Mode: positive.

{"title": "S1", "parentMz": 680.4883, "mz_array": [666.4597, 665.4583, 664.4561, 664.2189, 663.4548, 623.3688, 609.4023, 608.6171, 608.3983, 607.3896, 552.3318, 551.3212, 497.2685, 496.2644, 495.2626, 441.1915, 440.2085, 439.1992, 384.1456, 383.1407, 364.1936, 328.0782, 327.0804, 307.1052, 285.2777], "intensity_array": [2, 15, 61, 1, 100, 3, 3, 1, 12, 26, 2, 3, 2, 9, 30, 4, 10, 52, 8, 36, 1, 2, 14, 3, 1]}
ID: Likely Tris(2,4-di-tert-butylphenyl)phosphate, CC(C)(C)c1ccc(OP(=O)(Oc2ccc(C(C)(C)C)cc2C(C)(C)C)Oc2ccc(C(C)(C)C)cc2C(C)(C)C)c(C(C)(C)C)c1 (C42H63O4P, [M+NH4]+). Likely class: Organic phosphoric acids and derivatives. Retention 33.9 min.
Peak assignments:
383.1407 C22H24O4P+
495.2626 C30H40O4P+
607.3896 C38H56O4P+ (C4H11N lost)
663.4548 C42H64O4P+ (NH3 lost)
Chance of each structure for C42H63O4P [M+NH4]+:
Tris(2,4-di-tert-butylphenyl)phosphate, CC(C)(C)c1ccc(OP(=O)(Oc2ccc(C(C)(C)C)cc2C(C)(C)C)Oc2ccc(C(C)(C)C)cc2C(C)(C)C)c(C(C)(C)C)c1 (0.82)
other (0.18)

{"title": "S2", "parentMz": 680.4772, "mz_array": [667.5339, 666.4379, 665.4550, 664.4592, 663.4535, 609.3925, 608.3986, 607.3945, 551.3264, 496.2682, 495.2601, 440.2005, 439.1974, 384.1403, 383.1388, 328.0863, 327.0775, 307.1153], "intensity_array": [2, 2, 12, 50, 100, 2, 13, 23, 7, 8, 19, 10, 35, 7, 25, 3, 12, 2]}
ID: [M+NH4]+ of C42H63O4P; best candidate, uncertain: Tris(2,4-di-tert-butylphenyl)phosphate, CC(C)(C)c1ccc(OP(=O)(Oc2ccc(C(C)(C)C)cc2C(C)(C)C)Oc2ccc(C(C)(C)C)cc2C(C)(C)C)c(C(C)(C)C)c1. Likely class: Organic phosphoric acids and derivatives. Retention 34.0 min.
Peak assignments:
327.0775 C18H16O4P+
383.1388 C22H24O4P+
551.3264 C34H48O4P+
607.3945 C38H56O4P+ (C4H11N lost)
663.4535 C42H64O4P+ (NH3 lost)
Chance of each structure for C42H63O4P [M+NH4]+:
Tris(2,4-di-tert-butylphenyl)phosphate, CC(C)(C)c1ccc(OP(=O)(Oc2ccc(C(C)(C)C)cc2C(C)(C)C)Oc2ccc(C(C)(C)C)cc2C(C)(C)C)c(C(C)(C)C)c1 (0.64)
other (0.36)

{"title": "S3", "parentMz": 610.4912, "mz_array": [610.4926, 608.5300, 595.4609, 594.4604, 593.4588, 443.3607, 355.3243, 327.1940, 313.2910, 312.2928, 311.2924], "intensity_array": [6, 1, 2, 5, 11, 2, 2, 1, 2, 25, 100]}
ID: Tentatively CCCCCCCCCCCCCCCCCC(=O)OCCOCCOCCOCCOCCOCCOCCO or a related isomer (C32H64O9, [M+NH4]+). Likely class: Fatty Acyls. Retention 33.4 min.
Peak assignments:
311.2924 C20H39O2+
593.4588 C32H65O9+ (NH3 lost)
610.4926 C32H68NO9+ (precursor)
Chance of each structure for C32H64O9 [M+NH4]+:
CCCCCCCCCCCCCCCCCC(=O)OCCOCCOCCOCCOCCOCCOCCO (0.57)
other (0.43)

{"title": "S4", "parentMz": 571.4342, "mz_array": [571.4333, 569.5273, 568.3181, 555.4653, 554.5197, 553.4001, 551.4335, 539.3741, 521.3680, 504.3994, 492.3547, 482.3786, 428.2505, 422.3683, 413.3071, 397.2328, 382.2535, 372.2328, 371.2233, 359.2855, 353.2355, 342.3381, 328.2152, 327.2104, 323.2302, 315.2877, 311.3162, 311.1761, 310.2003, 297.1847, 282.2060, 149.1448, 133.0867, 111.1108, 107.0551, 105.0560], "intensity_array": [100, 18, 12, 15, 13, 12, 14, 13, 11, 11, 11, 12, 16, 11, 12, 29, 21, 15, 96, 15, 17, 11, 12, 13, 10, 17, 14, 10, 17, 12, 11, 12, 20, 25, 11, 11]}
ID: Ion formula probably C34H60NaO5+. Much of the strong signal is not assigned to this ion. Retention 34.8 min.

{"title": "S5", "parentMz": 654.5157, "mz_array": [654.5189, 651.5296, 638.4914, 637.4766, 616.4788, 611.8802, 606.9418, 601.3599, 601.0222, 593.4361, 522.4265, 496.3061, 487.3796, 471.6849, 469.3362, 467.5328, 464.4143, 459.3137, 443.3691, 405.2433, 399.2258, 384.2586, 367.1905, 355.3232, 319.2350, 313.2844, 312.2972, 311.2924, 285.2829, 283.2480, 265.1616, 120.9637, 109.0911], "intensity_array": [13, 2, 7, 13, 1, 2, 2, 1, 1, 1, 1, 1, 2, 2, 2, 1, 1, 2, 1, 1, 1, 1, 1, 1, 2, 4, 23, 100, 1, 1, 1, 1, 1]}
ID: Tentatively CCCCCCCCCCCCCCCCCC(=O)OCCOCCOCCOCCOCCOCCOCCOCCO or a related isomer (C34H68O10, [M+NH4]+). A better scan would help confirm this. Retention 33.4 min.
Peak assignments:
311.2924 C20H39O2+
654.5189 C34H72NO10+ (precursor)
Chance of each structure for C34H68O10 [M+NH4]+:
CCCCCCCCCCCCCCCCCC(=O)OCCOCCOCCOCCOCCOCCOCCOCCO (0.62)
other (0.38)

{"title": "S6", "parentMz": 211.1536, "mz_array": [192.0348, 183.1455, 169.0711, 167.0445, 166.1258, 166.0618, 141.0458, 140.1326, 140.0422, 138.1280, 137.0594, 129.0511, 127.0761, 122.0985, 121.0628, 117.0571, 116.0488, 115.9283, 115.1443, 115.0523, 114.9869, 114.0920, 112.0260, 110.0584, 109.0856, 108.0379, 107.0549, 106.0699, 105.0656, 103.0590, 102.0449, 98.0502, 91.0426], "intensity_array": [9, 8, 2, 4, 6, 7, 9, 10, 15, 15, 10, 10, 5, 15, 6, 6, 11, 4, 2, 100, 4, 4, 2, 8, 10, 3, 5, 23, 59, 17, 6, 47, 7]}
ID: No confident match or formula. Retention 42.4 min.

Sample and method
Organism: Niallia circulans
MS platform: micrOTOF-Q II
Preparation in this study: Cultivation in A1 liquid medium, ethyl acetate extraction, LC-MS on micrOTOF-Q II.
Extract: ethyl acetate
Material: culture extract
Medium: A1 liquid medium
Dataset: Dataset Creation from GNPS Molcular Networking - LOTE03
